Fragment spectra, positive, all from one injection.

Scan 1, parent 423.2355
82.9453|3.1
90.9769|3.1
123.0417|8.7
179.0683|4.0 [C8H12NaO3+]
193.0836|3.8 [C9H14NaO3+]
195.0992|11.1 [C9H16NaO3+]
209.0789|3.0 [C9H14NaO4+]
229.1439|2.9 [C12H21O4+]
235.0941|2.7 [C11H16NaO4+]
237.1105|3.7 [C11H18NaO4+]
251.1257|14.1 [C12H20NaO4+]
293.1372|4.1
378.2652|15.3
423.2369|100.0 [precursor]
-> Likely formula C21H36O7 ([M+Na]+, ion C21H36NaO7+). Eluted at 565 s.

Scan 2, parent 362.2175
85.0649|21.6 [C5H9O+]
90.9766|14.4
95.0856|13.8 [C7H11+]
97.0649|82.6 [C6H9O+]
99.0441|100.0 [C5H7O2+]
101.0598|36.1 [C5H9O2+]
111.0806|34.1 [C7H11O+]
113.0597|49.8 [C6H9O2+]
115.0753|16.7 [C6H11O2+]
123.0804|23.4
131.0704|14.1 [C6H11O3+]
157.0863|15.4 [C8H13O3+]
201.1277|16.5 [C14H17O+]
327.1953|23.4
-> Likely formula C17H28O7 ([M+NH4]+, ion C17H32NO7+). Eluted at 565 s.

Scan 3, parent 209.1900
83.0857|12.4 [C6H11+]
84.9599|49.7
85.1014|12.3 [C6H13+]
95.0856|45.7 [C7H11+]
107.0855|22.1 [C8H11+]
109.1012|19.2 [C8H13+]
111.0806|11.9 [C7H11O+ (C7H14 lost)]
121.1016|19.7 [C9H13+ (C5H12O lost)]
123.0804|11.8
125.0962|34.3 [C8H13O+ (C6H12 lost)]
135.1169|40.3 [C10H15+ (C4H10O lost)]
143.9967|10.9
153.1274|74.9 [C10H17O+ (C4H8 lost)]
209.1901|100.0 [precursor]
-> Ion formula C14H25O+; adduct and structure open. Eluted at 566 s.
Ranked candidates for C14H26O2 [M+H-H2O]+: 2,4,7,9-Tetramethyl-5-decyne-4,7-diol, CC(C)CC(C)(O)C#CC(C)(O)CC(C)C (0.30) | not listed (0.70)

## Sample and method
Study organism: Coral
Acquired on: Q Exactive
Study: Coral Organelles
